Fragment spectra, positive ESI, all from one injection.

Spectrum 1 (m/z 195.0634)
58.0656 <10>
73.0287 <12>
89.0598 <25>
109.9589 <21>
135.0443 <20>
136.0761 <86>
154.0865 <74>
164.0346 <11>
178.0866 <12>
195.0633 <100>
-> Tentative composition C8H12NaO4+. This ion alone may not settle the call. Some main peaks are unassigned, so the spectrum may be mixed. Elutes at 91 s.

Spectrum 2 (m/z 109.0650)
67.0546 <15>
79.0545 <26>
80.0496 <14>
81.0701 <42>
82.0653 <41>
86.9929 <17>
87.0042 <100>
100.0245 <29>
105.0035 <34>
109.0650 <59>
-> Composition C7H9O+; not identified further. A better scan would help confirm this. Some main peaks are unassigned, so the spectrum may be mixed. Elutes at 92 s.

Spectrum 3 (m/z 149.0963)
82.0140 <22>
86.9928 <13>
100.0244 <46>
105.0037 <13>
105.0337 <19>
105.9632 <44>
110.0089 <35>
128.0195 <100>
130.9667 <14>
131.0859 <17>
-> Tentative composition C10H13O+. Some main peaks are unassigned, so the spectrum may be mixed. Elutes at 93 s.

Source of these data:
Organism or sample type: Homo sapiens
MS platform: Q Exactive
Study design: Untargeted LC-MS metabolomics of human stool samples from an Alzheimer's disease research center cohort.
Material: stool
Data set: U19 Stanford ADRC Samples
Tags: metabolomics, stool samples
